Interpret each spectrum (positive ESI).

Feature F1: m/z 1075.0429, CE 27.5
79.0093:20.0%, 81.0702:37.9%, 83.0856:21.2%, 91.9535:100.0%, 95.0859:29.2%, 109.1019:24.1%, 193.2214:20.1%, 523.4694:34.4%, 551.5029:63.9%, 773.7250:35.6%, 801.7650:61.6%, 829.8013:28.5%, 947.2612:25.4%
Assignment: Fragments with one fitting formula: 109.1019 C8H13+, 95.0859 C7H11+, 83.0856 C6H11+, 81.0702 C6H9+. It comes off at 23.5 min.

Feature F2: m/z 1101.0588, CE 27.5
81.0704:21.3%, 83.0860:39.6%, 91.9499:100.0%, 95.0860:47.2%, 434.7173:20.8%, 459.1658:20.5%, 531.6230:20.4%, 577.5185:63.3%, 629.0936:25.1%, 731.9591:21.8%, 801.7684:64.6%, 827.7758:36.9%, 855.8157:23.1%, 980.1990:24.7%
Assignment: Ion formula C71H138NO6+; adduct and structure open. This scan alone may not settle the call. It comes off at 23.5 min.

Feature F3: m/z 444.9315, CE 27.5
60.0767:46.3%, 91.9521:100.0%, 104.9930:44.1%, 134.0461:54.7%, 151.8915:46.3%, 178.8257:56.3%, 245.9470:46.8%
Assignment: Likely inorganic or metal-containing ion. This scan alone may not settle the call. Estimated probability 0.78. It comes off at 23.6 min.

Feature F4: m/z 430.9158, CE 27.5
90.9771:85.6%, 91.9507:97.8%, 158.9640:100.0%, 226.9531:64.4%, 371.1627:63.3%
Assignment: Likely inorganic or metal-containing ion. Estimated probability 0.80. It comes off at 23.6 min.

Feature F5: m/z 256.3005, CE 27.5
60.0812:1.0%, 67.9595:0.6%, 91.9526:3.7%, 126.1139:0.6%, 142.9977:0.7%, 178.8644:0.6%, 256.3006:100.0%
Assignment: Ion formula C17H38N+; adduct and structure open. This scan alone may not settle the call. It comes off at 23.7 min.

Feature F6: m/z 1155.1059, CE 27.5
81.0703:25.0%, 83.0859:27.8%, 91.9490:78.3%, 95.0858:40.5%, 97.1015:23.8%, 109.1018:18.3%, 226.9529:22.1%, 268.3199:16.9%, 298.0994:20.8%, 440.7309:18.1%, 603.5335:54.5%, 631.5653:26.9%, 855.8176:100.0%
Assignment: Fragments with one fitting formula: 109.1018 C8H13+, 97.1015 C7H13+, 95.0858 C7H11+, 83.0859 C6H11+, 81.0703 C6H9+. It comes off at 23.7 min.

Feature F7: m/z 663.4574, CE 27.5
55.0292:9.0%, 74.0185:8.5%, 91.9524:34.0%, 104.9239:9.9%, 174.0151:10.3%, 233.2859:10.3%, 439.2000:10.4%, 495.2663:100.0% [C30H40O4P+], 530.5680:11.5%, 551.3287:39.0% [C34H48O4P+], 599.3464:10.8%, 607.3927:14.0% [C38H56O4P+ (C4H8 lost)]
Assignment: Tentatively Tris(2,4-di-tert-butylphenyl)phosphate, CC(C)(C)c1ccc(OP(=O)(Oc2ccc(C(C)(C)C)cc2C(C)(C)C)Oc2ccc(C(C)(C)C)cc2C(C)(C)C)c(C(C)(C)C)c1 (C42H63O4P, [M+H]+). This scan alone may not settle the call. Estimated probability 0.64. It comes off at 23.8 min.
Possible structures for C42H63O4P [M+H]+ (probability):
- Tris(2,4-di-tert-butylphenyl)phosphate, CC(C)(C)c1ccc(OP(=O)(Oc2ccc(C(C)(C)C)cc2C(C)(C)C)Oc2ccc(C(C)(C)C)cc2C(C)(C)C)c(C(C)(C)C)c1, p=0.64
- tris(3,5-ditert-butylphenyl) phosphate, CC(C)(C)c1cc(OP(=O)(Oc2cc(C(C)(C)C)cc(C(C)(C)C)c2)Oc2cc(C(C)(C)C)cc(C(C)(C)C)c2)cc(C(C)(C)C)c1, p=0.06
- other, p=0.30

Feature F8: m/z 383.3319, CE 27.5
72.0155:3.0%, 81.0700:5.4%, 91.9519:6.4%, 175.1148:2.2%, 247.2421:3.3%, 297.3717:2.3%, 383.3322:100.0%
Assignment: Best ion formula, uncertain: C27H43O+. The call may need more than this one scan. It comes off at 23.8 min.

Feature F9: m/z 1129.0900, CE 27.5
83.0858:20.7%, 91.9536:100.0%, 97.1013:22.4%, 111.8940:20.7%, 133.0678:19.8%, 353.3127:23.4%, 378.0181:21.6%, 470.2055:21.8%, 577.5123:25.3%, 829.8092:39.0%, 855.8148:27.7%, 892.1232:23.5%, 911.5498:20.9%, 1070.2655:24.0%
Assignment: Fragments with one fitting formula: 97.1013 C7H13+, 83.0858 C6H11+. It comes off at 23.8 min.

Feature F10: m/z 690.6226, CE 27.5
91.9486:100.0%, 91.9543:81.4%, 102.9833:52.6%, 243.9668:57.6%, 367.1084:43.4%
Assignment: Likely inorganic or metal-containing ion. Estimated probability 0.65. It comes off at 23.9 min.

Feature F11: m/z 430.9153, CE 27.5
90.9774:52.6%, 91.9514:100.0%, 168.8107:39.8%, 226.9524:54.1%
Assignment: Likely inorganic or metal-containing ion. Estimated probability 0.65. It comes off at 24.0 min.

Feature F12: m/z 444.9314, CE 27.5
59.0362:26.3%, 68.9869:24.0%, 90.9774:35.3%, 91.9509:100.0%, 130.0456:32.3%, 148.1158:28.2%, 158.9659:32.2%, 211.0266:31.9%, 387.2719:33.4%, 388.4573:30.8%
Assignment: Likely inorganic or metal-containing ion. This scan alone may not settle the call. Estimated probability 0.77. It comes off at 24.0 min.

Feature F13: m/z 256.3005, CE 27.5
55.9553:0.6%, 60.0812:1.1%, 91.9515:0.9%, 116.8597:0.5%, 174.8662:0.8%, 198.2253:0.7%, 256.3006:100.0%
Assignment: Best ion formula, uncertain: C17H38N+. It comes off at 24.2 min.

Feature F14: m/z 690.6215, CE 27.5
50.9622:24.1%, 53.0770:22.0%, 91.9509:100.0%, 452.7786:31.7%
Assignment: Likely inorganic or metal-containing ion. Estimated probability 0.65. It comes off at 24.3 min.

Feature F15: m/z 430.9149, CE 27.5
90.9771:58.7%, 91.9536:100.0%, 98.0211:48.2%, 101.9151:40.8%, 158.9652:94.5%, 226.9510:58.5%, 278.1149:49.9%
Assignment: Likely inorganic or metal-containing ion. Estimated probability 0.80. It comes off at 24.4 min.

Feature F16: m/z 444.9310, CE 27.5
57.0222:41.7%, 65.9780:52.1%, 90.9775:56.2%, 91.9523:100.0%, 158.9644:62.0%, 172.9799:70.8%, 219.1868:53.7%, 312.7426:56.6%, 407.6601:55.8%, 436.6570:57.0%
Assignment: Likely inorganic or metal-containing ion. Estimated probability 0.65. It comes off at 24.4 min.

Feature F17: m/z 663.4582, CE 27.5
54.0703:9.6%, 91.9537:18.6%, 92.9950:9.7%, 96.8760:9.1%, 232.1713:10.2%, 356.4366:10.9%, 382.9107:11.4%, 439.2036:31.7% [C26H32O4P+], 447.4531:11.4%, 495.2660:100.0% [C30H40O4P+], 551.3289:39.4% [C34H48O4P+]
Assignment: Tentatively Tris(2,4-di-tert-butylphenyl)phosphate, CC(C)(C)c1ccc(OP(=O)(Oc2ccc(C(C)(C)C)cc2C(C)(C)C)Oc2ccc(C(C)(C)C)cc2C(C)(C)C)c(C(C)(C)C)c1 (C42H63O4P, [M+H]+). This scan alone may not settle the call. Estimated probability 0.63. It comes off at 24.5 min.
Possible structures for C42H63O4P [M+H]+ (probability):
- Tris(2,4-di-tert-butylphenyl)phosphate, CC(C)(C)c1ccc(OP(=O)(Oc2ccc(C(C)(C)C)cc2C(C)(C)C)Oc2ccc(C(C)(C)C)cc2C(C)(C)C)c(C(C)(C)C)c1, p=0.63
- tris(3,5-ditert-butylphenyl) phosphate, CC(C)(C)c1cc(OP(=O)(Oc2cc(C(C)(C)C)cc(C(C)(C)C)c2)Oc2cc(C(C)(C)C)cc(C(C)(C)C)c2)cc(C(C)(C)C)c1, p=0.06
- other, p=0.31

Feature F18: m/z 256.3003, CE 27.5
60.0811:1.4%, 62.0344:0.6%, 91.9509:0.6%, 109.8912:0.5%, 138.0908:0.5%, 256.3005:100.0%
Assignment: Ion formula C17H38N+; adduct and structure open. It comes off at 24.5 min.

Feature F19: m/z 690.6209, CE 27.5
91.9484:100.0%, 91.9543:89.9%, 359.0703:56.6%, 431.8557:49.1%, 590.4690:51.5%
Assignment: Likely inorganic or metal-containing ion. Estimated probability 0.65. It comes off at 24.6 min.

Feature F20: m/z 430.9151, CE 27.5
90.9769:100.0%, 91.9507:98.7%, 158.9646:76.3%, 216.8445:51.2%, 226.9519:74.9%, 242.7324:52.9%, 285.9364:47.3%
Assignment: Likely inorganic or metal-containing ion. Estimated probability 0.80. It comes off at 24.8 min.

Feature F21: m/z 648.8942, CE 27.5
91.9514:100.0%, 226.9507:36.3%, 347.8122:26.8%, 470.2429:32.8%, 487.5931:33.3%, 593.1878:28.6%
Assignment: Likely inorganic or metal-containing ion. Estimated probability 0.65. It comes off at 24.8 min.

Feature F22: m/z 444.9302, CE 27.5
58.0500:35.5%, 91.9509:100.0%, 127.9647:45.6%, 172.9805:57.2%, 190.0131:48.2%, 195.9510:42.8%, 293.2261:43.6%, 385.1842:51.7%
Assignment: Likely inorganic or metal-containing ion. This scan alone may not settle the call. Estimated probability 0.78. It comes off at 24.9 min.

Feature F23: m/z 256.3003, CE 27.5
58.0655:0.7% [C3H8N+], 60.0811:1.3% [C3H10N+], 79.9019:0.6%, 91.9524:0.8%, 134.9072:0.6%, 256.3006:100.0% [precursor]
Assignment: [M]+ of C17H38N; probably Trimethyltetradecylammonium, CCCCCCCCCCCCCC[N+](C)(C)C or a near isomer. Estimated probability 0.84. It comes off at 25.0 min.
Possible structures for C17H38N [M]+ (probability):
- Trimethyltetradecylammonium, CCCCCCCCCCCCCC[N+](C)(C)C, p=0.48
- other, p=0.52

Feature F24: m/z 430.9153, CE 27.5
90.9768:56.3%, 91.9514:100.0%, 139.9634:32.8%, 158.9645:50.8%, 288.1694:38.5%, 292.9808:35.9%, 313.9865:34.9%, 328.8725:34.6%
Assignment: Likely inorganic or metal-containing ion. Estimated probability 0.65. It comes off at 25.1 min.

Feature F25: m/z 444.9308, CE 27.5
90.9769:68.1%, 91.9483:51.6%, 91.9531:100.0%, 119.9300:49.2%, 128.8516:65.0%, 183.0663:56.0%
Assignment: Likely inorganic or metal-containing ion. Estimated probability 0.65. It comes off at 25.3 min.

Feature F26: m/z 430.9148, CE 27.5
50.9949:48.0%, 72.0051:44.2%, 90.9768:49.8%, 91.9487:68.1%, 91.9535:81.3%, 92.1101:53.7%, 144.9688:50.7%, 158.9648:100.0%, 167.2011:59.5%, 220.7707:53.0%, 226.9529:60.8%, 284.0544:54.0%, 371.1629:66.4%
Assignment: Likely inorganic or metal-containing ion. This scan alone may not settle the call. Estimated probability 0.78. It comes off at 25.5 min.

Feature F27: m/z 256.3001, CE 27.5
60.0810:1.1% [C3H10N+], 92.8891:0.6%, 256.3006:100.0% [precursor]
Assignment: Ion formula C17H38N+; adduct and structure open. This scan alone may not settle the call. Estimated probability 0.95. It comes off at 25.6 min.
Possible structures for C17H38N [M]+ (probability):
- Trimethyltetradecylammonium, CCCCCCCCCCCCCC[N+](C)(C)C, p=0.37
- other, p=0.63

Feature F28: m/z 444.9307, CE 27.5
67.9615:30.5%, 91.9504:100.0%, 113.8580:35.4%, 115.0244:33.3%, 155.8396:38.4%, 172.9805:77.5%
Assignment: Likely inorganic or metal-containing ion. Estimated probability 0.65. It comes off at 25.6 min.

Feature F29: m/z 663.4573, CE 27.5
91.9530:30.4%, 131.1354:9.6%, 439.2017:19.8% [C26H32O4P+], 495.2670:100.0% [C30H40O4P+], 497.8282:11.3%, 502.2749:11.1%, 551.3293:28.9% [C34H48O4P+], 607.3904:12.4% [C38H56O4P+ (C4H8 lost)], 628.5691:12.0%
Assignment: Likely Tris(2,4-di-tert-butylphenyl)phosphate, CC(C)(C)c1ccc(OP(=O)(Oc2ccc(C(C)(C)C)cc2C(C)(C)C)Oc2ccc(C(C)(C)C)cc2C(C)(C)C)c(C(C)(C)C)c1 (C42H63O4P, [M+H]+). Estimated probability 0.74. It comes off at 25.8 min.
Possible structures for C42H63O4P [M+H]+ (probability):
- Tris(2,4-di-tert-butylphenyl)phosphate, CC(C)(C)c1ccc(OP(=O)(Oc2ccc(C(C)(C)C)cc2C(C)(C)C)Oc2ccc(C(C)(C)C)cc2C(C)(C)C)c(C(C)(C)C)c1, p=0.74
- tris(3,5-ditert-butylphenyl) phosphate, CC(C)(C)c1cc(OP(=O)(Oc2cc(C(C)(C)C)cc(C(C)(C)C)c2)Oc2cc(C(C)(C)C)cc(C(C)(C)C)c2)cc(C(C)(C)C)c1, p=0.04
- other, p=0.22

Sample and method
Organism: Mus musculus
MS platform: Thermo Q Exactive Orbitrap
Medium: linoleic acid-enriched diet
Treatment: dimethyl fumarate
Material: blood plasma
Run details: sample source: Plasma; chromatography: Reversed phase; Thermo Acclaim C30 (150 x 2.1mm,3um)
Title: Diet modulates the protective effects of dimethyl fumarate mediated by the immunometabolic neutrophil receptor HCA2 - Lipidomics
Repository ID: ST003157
